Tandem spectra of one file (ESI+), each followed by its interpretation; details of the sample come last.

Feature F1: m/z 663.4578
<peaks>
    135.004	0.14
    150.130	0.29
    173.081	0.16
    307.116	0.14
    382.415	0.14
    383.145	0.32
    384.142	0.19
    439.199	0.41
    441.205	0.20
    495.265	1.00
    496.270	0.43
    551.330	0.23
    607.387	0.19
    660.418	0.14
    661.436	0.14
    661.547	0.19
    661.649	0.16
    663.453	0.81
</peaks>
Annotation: Ion C42H64O4P+, likely [M+H]+ of C42H63O4P; structure open. Elutes at 13.4 min.

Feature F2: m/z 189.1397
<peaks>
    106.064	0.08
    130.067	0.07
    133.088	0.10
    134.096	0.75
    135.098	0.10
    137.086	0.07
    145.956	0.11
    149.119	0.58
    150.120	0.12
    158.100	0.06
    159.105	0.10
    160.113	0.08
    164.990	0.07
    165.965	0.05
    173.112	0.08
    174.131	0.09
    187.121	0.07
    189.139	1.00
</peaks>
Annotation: Ion C12H17N2+, likely [M+H]+ of C12H16N2; structure open. Elutes at 13.4 min.
Annotated peaks: 106.064 C7H8N+ loss of C5H9N | 130.067 C9H8N+ loss of C3H9N | 134.096 C9H12N+ loss of C3H5N | 160.113 C11H14N+ loss of CH3N | 189.139 precursor

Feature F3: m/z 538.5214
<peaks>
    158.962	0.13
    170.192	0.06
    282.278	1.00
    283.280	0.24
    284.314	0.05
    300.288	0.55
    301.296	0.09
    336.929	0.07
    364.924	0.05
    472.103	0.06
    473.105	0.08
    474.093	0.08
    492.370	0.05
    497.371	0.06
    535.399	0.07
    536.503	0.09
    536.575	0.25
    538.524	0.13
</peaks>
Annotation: A weak lead: Cer 34:1;O2, C34H67NO3, [M+H]+. Elutes at 13.4 min.
Annotated peaks: 170.192 C11H24N+ | 282.278 C18H36NO+ | 300.288 C18H38NO2+ | 538.524 precursor

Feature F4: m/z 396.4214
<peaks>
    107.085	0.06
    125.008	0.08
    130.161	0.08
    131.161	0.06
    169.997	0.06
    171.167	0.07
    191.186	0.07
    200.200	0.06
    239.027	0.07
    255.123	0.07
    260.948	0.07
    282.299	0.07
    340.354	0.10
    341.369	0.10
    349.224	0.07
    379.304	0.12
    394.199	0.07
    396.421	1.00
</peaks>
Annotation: Best ion formula, uncertain: C26H54NO+. A better scan would help confirm this. Elutes at 13.5 min.

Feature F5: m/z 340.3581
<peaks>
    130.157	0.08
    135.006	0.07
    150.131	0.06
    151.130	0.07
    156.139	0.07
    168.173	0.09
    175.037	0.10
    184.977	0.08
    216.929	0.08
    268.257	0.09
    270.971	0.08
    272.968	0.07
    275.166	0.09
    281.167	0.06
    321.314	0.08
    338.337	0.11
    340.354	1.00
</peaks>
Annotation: The ion is C22H46NO+. A better scan would help confirm this. Elutes at 13.5 min.

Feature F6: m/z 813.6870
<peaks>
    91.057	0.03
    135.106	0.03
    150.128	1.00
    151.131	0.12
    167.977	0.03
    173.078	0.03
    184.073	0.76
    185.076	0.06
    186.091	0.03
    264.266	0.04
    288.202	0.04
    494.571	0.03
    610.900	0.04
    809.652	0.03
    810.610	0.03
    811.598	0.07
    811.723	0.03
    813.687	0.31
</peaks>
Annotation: Likely the lipid SM 42:2;O2 (C47H93N2O6P, [M+H]+). Elutes at 13.6 min.
Annotated peaks: 150.128 C10H16N+ | 813.687 precursor

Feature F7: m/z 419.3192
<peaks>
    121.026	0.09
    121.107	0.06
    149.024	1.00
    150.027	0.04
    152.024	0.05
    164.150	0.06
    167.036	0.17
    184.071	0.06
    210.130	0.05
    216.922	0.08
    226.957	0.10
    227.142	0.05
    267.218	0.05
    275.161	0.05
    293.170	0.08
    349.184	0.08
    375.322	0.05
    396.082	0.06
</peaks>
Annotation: Best ion formula, uncertain: C26H43O4+. Likely class: Benzene and substituted derivatives. Elutes at 13.6 min.
Annotated peaks: 121.026 C7H5O2+ | 149.024 C8H5O3+ | 227.142 C16H19O+ loss of C10H24O3 | 275.161 C17H23O3+ loss of C9H20O | 375.322 C25H43O2+ loss of CO2

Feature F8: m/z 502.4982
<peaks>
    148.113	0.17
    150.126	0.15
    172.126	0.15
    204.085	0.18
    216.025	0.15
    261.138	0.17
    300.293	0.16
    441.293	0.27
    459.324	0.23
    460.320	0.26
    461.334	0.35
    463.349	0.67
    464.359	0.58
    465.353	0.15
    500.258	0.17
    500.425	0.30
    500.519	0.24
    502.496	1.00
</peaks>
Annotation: Best ion formula, uncertain: C32H65NNaO+. This ion alone may not settle the call. Some main peaks are unassigned, so the spectrum may be mixed. Elutes at 13.6 min.

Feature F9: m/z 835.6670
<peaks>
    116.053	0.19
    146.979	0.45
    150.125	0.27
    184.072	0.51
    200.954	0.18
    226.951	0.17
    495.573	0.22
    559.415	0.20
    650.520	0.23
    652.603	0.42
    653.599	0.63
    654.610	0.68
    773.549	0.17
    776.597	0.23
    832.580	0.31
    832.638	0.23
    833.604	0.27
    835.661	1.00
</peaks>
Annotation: Likely the lipid SM 42:2;O2 (C47H93N2O6P, [M+Na]+). This ion alone may not settle the call. Elutes at 13.6 min.
Annotated peaks: 150.125 C8H17NNa+ | 200.954 C4H3NaO6P+ | 776.597 C44H84NNaO6P+ loss of C3H9N | 835.661 precursor

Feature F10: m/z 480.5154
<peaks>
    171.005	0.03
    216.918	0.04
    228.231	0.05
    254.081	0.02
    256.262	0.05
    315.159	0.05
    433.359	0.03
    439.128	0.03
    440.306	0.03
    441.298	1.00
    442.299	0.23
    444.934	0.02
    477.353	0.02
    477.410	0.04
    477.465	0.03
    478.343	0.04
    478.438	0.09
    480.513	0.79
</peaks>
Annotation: Best ion formula, uncertain: C32H66NO+. Some main peaks are unassigned, so the spectrum may be mixed. Elutes at 13.6 min.

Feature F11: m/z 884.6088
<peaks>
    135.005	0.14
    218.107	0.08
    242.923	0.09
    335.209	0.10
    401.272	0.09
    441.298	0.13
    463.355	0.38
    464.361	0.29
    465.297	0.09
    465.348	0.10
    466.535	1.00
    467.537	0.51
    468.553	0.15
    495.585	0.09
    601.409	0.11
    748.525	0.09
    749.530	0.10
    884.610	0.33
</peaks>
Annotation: A weak lead: Hex2Cer 34:1;O2, C46H87NO13, [M+Na]+. This ion alone may not settle the call. Elutes at 13.7 min.
Annotated peaks: 135.005 C5H4NaO3+ | 242.923 CNaO13+ | 464.361 C24H50NO7+ | 466.535 C32H68N+ | 601.409 C29H61O12+ | 884.610 precursor

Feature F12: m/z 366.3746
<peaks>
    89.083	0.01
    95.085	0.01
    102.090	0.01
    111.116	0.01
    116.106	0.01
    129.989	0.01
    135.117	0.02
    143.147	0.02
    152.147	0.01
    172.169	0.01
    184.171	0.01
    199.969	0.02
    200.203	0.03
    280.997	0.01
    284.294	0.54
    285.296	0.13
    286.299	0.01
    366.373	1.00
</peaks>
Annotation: Likely N-cyclohexyloctadecanamide, CCCCCCCCCCCCCCCCCC(=O)NC1CCCCC1 or a close isomer (C24H47NO, [M+H]+). Elutes at 13.7 min.
Possible structures for C24H47NO [M+H]+ (probability): N-cyclohexyloctadecanamide, CCCCCCCCCCCCCCCCCC(=O)NC1CCCCC1: 0.74 | none of these: 0.26
Annotated peaks: 284.294 C18H38NO+ loss of C6H10 | 366.373 precursor

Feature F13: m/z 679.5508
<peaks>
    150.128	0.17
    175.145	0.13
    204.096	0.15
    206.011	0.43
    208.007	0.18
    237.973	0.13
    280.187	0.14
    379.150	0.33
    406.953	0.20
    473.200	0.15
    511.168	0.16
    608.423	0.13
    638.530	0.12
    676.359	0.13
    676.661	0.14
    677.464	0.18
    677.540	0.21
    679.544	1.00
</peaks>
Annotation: Best ion formula, uncertain: C39H76NaO7+. This ion alone may not settle the call. Some main peaks are unassigned, so the spectrum may be mixed. Elutes at 13.8 min.

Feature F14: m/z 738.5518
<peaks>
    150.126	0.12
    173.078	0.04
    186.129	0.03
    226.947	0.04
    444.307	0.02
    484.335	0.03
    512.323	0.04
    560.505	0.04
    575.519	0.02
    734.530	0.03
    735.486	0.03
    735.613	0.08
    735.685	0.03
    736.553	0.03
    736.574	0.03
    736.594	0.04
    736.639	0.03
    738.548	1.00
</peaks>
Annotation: Best ion formula, uncertain: C40H78NNaO7P+. This ion alone may not settle the call. Elutes at 13.8 min.

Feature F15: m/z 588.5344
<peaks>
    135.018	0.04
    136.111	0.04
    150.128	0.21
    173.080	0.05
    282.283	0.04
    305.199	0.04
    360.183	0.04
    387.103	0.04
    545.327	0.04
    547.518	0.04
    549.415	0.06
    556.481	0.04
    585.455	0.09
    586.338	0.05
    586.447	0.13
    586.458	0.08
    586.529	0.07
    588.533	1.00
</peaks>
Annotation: Best ion formula, uncertain: C36H71NNaO3+. This ion alone may not settle the call. Elutes at 13.8 min.

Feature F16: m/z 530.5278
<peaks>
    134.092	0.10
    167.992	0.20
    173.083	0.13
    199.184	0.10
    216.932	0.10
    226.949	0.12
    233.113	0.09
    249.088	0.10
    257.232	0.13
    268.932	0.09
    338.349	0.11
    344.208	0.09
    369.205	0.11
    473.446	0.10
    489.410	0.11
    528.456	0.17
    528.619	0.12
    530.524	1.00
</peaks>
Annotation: Best ion formula, uncertain: C34H69NNaO+. This ion alone may not settle the call. Elutes at 13.8 min.

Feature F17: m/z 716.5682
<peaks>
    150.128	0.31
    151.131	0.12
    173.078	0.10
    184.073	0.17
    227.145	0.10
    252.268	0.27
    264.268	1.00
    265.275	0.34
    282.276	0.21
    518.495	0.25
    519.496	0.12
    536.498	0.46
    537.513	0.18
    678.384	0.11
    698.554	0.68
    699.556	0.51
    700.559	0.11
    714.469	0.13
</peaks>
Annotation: Likely the lipid HexCer 34:1;O3 (C40H77NO9, [M+H]+). Elutes at 13.9 min.
Annotated peaks: 150.128 C10H16N+ | 227.145 C16H19O+ | 252.268 C17H34N+ | 264.268 C18H34N+ | 282.276 C18H36NO+ | 518.495 C34H64NO2+ loss of C6H14O7 | 519.496 C38H63+ loss of C2H15NO9 | 536.498 C34H66NO3+ loss of C6H12O6 | 698.554 C40H76NO8+ loss of H2O

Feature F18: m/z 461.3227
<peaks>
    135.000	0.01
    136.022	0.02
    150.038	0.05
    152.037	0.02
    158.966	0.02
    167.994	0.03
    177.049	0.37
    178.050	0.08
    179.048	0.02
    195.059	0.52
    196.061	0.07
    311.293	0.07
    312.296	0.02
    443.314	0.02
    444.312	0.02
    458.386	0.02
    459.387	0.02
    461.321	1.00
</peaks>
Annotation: Ion C27H45N2O2S+, likely [M+H]+ of C27H44N2O2S; structure open. Likely class: Benzothiazoles. Elutes at 13.9 min.
Possible structures for C27H44N2O2S [M+H]+ (probability): CCCCCCCCCCCCCCCCCC(=O)OCCNc1nc2ccccc2s1 (in silico): 0.14 | none of these: 0.86
Annotated peaks: 150.038 C8H8NS+ | 177.049 C9H9N2S+ | 195.059 C9H11N2OS+ | 311.293 C20H39O2+ loss of C7H6N2S | 461.321 precursor

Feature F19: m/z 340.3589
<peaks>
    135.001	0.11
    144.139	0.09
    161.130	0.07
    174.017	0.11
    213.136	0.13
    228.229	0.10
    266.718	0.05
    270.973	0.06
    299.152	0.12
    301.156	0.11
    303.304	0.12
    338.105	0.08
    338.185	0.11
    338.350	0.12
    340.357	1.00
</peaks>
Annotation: Best ion formula, uncertain: C22H46NO+. A better scan would help confirm this. Elutes at 13.9 min.

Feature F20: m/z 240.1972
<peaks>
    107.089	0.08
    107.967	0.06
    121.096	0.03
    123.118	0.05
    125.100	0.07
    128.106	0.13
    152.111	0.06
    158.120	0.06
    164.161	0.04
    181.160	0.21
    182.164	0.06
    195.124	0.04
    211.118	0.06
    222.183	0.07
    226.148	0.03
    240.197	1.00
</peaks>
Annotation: Best ion formula, uncertain: C14H26NO2+. Elutes at 13.9 min.

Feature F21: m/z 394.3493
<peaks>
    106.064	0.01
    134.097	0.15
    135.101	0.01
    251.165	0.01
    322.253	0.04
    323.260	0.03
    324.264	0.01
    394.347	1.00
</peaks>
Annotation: Likely DODPA, CC(C)(C)CC(C)(C)c1ccc(Nc2ccc(C(C)(C)CC(C)(C)C)cc2)cc1 (C28H43N, [M+H]+). Likely class: Benzene and substituted derivatives. Elutes at 13.9 min.
Possible structures for C28H43N [M+H]+ (probability): DODPA, CC(C)(C)CC(C)(C)c1ccc(Nc2ccc(C(C)(C)CC(C)(C)C)cc2)cc1: 0.71 | CCCCCC(C)(C)c1ccc(Nc2ccc(C(C)(C)CCCCC)cc2)cc1: 0.12 | CCC(C)(C)C(C)(C)c1ccc(Nc2ccc(C(C)(C)C(C)(C)CC)cc2)cc1: 0.04 | none of these: 0.13
Annotated peaks: 106.064 C7H8N+ | 134.097 C9H12N+ | 322.253 C23H32N+ (piece *C(C)(C)c1ccc(Nc2ccc(C(C)(C)CC(C)(C)C)cc2)cc1) | 394.347 precursor

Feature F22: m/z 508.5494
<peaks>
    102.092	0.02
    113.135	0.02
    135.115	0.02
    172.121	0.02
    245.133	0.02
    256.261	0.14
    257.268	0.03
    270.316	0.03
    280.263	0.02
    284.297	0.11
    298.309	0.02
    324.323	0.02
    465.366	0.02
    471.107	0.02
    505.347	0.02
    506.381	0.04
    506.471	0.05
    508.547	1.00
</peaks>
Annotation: Best ion formula, uncertain: C34H70NO+. A better scan would help confirm this. Elutes at 13.9 min.

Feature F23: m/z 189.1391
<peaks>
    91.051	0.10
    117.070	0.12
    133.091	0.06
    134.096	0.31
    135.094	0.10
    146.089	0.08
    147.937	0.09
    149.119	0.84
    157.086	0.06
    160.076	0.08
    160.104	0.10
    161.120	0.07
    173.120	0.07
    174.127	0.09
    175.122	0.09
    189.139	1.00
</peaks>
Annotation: Ion C12H17N2+, likely [M+H]+ of C12H16N2; structure open. Elutes at 13.9 min.
Possible structures for C12H16N2 [M+H]+ (probability): 2-(2,3,5,6-tetramethylanilino)acetonitrile, Cc1cc(C)c(C)c(NCC#N)c1C: 0.05 | Fenproporex, CC(Cc1ccccc1)NCCC#N: 0.04 | Cc1cc2c(n1CC#N)CC(C)(C)C2: 0.04 | none of these: 0.87
Annotated peaks: 117.070 C9H9+ loss of C3H8N2 | 134.096 C9H12N+ loss of C3H5N | 175.122 C11H15N2+ loss of CH2 | 189.139 precursor

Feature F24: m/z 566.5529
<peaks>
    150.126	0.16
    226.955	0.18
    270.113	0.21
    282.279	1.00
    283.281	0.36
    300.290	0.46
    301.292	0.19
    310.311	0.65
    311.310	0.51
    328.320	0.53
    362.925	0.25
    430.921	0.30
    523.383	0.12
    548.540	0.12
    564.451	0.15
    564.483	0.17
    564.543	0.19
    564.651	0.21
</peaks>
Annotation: Best ion formula, uncertain: C36H72NO3+. Elutes at 13.9 min.

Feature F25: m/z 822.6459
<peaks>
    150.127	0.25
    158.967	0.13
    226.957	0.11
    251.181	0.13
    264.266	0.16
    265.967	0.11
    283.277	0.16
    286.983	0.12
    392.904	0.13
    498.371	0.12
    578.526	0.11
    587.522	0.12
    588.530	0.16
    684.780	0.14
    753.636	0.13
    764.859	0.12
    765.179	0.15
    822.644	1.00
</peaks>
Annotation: Best ion formula, uncertain: C46H89NNaO9+. This ion alone may not settle the call. Elutes at 14.0 min.

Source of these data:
Organism: Streptococcus parasanguinis
Acquired on: maXis
This injection: material: biofilm extract
Study: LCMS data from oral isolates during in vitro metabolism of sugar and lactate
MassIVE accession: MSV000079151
